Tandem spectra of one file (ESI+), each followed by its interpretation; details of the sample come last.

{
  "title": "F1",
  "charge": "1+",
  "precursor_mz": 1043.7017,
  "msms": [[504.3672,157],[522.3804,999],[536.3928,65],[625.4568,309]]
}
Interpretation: Ion formula C52H105N2O14P2+; adduct and structure open. This scan alone may not settle the call. Much of the strong signal is not assigned to this ion. It comes off at 7.7 min.

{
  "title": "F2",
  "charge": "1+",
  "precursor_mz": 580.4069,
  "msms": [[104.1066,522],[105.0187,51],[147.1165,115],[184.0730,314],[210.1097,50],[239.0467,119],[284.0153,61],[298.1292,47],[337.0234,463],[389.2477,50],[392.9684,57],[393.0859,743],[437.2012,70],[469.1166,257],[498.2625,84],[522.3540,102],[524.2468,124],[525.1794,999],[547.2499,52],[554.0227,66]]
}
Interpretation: Ion formula probably C28H59N3O7P+. This scan alone may not settle the call. Much of the strong signal is not assigned to this ion. It comes off at 7.7 min.

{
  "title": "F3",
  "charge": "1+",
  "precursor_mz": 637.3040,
  "msms": [[337.0241,76,"C11H15O8P2+"],[393.0870,177,"C15H23O8P2+"],[469.1186,46,"C21H27O8P2+"],[525.1810,402,"C25H35O8P2+"],[526.1844,46],[581.2432,999,"C29H43O8P2+"],[582.2469,132],[637.3065,128,"C33H51O8P2+ (precursor)"]]
}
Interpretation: Ion formula probably C33H51O8P2+. It comes off at 7.7 min.
Possible structures for C33H50O8P2 [M+H]+ (probability): CC(C)(C)c1ccc(OP2(=O)OCC3(CO2)COP(=O)(Oc2ccc(C(C)(C)C)cc2C(C)(C)C)OC3)c(C(C)(C)C)c1: 0.47; none of these: 0.53

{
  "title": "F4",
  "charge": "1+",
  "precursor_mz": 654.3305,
  "msms": [[337.0206,56],[393.0886,61],[525.1815,202,"C25H35O8P2+"],[581.2429,999,"C29H43O8P2+"],[637.3055,347,"C33H51O8P2+"]]
}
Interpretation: Ion formula probably C33H54NO8P2+. It comes off at 7.8 min.
Possible structures for C33H50O8P2 [M+NH4]+ (probability): CC(C)(C)c1ccc(OP2(=O)OCC3(CO2)COP(=O)(Oc2ccc(C(C)(C)C)cc2C(C)(C)C)OC3)c(C(C)(C)C)c1: 0.33; none of these: 0.67

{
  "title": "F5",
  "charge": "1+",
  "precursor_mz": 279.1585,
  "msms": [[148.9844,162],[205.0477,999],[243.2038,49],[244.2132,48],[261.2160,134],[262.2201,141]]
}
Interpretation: Ion formula probably C16H23O4+. This scan alone may not settle the call. Much of the strong signal is not assigned to this ion. It comes off at 8.0 min.

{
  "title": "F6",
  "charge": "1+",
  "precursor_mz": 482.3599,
  "msms": [[104.1068,999,"C5H14NO+"],[124.9999,53,"C2H6O4P+"],[184.0735,296,"C5H15NO4P+"],[482.3602,717,"C24H53NO6P+ (precursor)"]]
}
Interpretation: Probably LPC O-16:0, C24H52NO6P, as [M+H]+. This scan alone may not settle the call. It comes off at 8.1 min.

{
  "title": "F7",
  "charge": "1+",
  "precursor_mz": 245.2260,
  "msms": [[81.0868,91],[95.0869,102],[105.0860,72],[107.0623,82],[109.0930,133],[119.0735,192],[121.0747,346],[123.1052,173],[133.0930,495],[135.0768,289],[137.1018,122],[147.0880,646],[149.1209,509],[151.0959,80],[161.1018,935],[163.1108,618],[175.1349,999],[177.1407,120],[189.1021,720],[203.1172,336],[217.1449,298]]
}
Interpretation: Ion formula C18H29+; adduct and structure open. Another ion of the same compound would help confirm this. Much of the strong signal is not assigned to this ion. It comes off at 8.2 min.

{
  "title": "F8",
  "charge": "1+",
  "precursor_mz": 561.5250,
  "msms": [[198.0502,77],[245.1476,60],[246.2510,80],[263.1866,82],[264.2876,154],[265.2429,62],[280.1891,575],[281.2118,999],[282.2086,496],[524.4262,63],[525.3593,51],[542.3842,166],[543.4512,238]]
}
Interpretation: Ion formula probably C36H67N2O2+. What was isolated is the M+2 isotope of that ion. It comes off at 8.2 min.

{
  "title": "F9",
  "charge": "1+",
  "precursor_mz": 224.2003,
  "msms": [[95.0852,68,"C7H11+"],[97.1009,23,"C7H13+"],[107.0854,25,"C8H11+"],[109.1010,108,"C8H13+"],[111.0802,21,"C7H11O+"],[114.0911,47,"C6H12NO+"],[119.0854,25,"C9H11+"],[121.1011,22,"C9H13+"],[123.1168,74,"C9H15+"],[125.0960,26,"C8H13O+"],[128.1069,69,"C7H14NO+"],[133.1011,52],[142.1226,42,"C8H16NO+"],[147.1169,36,"C11H15+"],[149.1326,23,"C11H17+"],[161.1325,20,"C12H17+"],[163.1480,25,"C12H19+"],[165.1637,60,"C12H21+"],[189.1638,464,"C14H21+"],[207.1743,459,"C14H23O+"],[224.2008,999,"C14H26NO+ (precursor)"]]
}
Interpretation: A weak lead: FA 14:2 amide, C14H25NO, [M+H]+. It comes off at 8.2 min.

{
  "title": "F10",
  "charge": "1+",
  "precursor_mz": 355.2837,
  "msms": [[95.0852,175,"C7H11+"],[97.1009,99,"C7H13+"],[107.0853,55,"C8H11+"],[109.1010,183,"C8H13+"],[111.1167,59,"C8H15+"],[119.0853,33,"C9H11+"],[121.1010,122,"C9H13+"],[123.1168,137,"C9H15+"],[133.1011,67,"C10H13+"],[135.1169,110,"C10H15+"],[137.1323,66,"C10H17+"],[147.1169,63,"C11H15+"],[149.1323,109,"C11H17+"],[151.1482,52,"C11H19+"],[161.1324,92,"C12H17+"],[163.1480,119,"C12H19+"],[165.1634,39,"C12H21+"],[175.1482,75,"C13H19+"],[189.1638,58,"C14H21+"],[245.2264,383,"C18H29+"],[263.2369,527,"C18H31O+"],[318.2103,803],[319.2135,289],[336.2204,100],[337.2256,43],[337.2737,269,"C21H37O3+"],[355.2824,999,"C21H39O4+ (precursor)"]]
}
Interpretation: Ion formula C21H39O4+; adduct and structure open. It comes off at 8.3 min.

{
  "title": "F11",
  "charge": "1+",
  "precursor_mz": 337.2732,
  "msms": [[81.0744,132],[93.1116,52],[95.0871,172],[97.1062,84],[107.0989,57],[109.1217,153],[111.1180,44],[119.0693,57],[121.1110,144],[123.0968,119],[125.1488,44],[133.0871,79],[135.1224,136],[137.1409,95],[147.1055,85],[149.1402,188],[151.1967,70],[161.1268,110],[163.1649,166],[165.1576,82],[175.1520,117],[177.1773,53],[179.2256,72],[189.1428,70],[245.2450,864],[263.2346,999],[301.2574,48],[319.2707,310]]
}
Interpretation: Ion formula probably C21H37O3+. Much of the strong signal is not assigned to this ion. It comes off at 8.3 min.

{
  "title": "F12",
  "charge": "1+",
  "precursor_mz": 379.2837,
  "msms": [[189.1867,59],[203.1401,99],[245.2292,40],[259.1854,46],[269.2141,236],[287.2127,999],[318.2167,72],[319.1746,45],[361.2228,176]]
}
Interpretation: Ion formula C23H39O4+; adduct and structure open. This scan alone may not settle the call. Much of the strong signal is not assigned to this ion. It comes off at 8.3 min.

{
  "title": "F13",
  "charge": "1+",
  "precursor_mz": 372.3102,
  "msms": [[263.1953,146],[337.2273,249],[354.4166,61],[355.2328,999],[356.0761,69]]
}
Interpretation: Ion formula probably C21H42NO4+. Much of the strong signal is not assigned to this ion. It comes off at 8.5 min.

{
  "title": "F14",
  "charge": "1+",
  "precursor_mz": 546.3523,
  "msms": [[146.9820,999,"C2H5NaO4P+"],[341.3056,692,"C21H41O3+"],[342.3090,62],[487.2800,938,"C23H45NaO7P+"],[488.2831,97],[546.3541,190,"C26H54NNaO7P+ (precursor)"]]
}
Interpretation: A weak lead: LPC 18:0, C26H54NO7P, [M+Na]+. It comes off at 8.6 min.

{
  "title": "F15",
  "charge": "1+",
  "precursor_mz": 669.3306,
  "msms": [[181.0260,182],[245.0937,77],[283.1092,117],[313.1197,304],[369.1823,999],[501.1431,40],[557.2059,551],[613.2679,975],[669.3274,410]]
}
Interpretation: Neutral losses: C4H8 to 613.2679. Ranked ion formulas (unconfirmed): C41H46N2NaO5+, score 0.12. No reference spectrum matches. It comes off at 8.8 min.

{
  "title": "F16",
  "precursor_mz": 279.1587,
  "msms": [[149.0233,999,"C8H5O3+"]]
}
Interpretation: Likely formula C16H22O4 ([M+H]+, ion C16H23O4+). Likely class: Benzene and substituted derivatives. It comes off at 8.9 min.
Possible structures for C16H22O4 [M+H]+ (probability): Dibutyl phthalate, CCCCOC(=O)c1ccccc1C(=O)OCCCC: 0.30; Diisobutyl phthalate, CC(C)COC(=O)c1ccccc1C(=O)OCC(C)C: 0.07; MEHP, CCCCC(CC)COC(=O)c1ccccc1C(=O)O: 0.05; none of these: 0.58

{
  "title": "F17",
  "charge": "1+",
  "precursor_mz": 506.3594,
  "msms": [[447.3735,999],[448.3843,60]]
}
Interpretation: Ion formula C26H53NO6P+; adduct and structure open. This scan alone may not settle the call. It comes off at 9.0 min.

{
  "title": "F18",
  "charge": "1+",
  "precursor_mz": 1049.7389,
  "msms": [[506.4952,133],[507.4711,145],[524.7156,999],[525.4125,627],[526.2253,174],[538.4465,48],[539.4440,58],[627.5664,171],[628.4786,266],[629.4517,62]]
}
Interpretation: Ion formula probably C52H109N2O14P2+. What was isolated is the M+2 isotope of that ion. It comes off at 9.0 min.

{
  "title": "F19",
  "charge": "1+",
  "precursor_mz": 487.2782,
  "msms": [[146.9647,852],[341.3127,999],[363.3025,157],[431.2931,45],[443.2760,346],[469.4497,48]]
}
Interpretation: Ion formula probably C23H45NaO7P+. This scan alone may not settle the call. It comes off at 9.0 min.

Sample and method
Source: Homo sapiens
Extract: modified Folch chloroform/methanol
Method: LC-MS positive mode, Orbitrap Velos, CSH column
Material: plasma
Dataset: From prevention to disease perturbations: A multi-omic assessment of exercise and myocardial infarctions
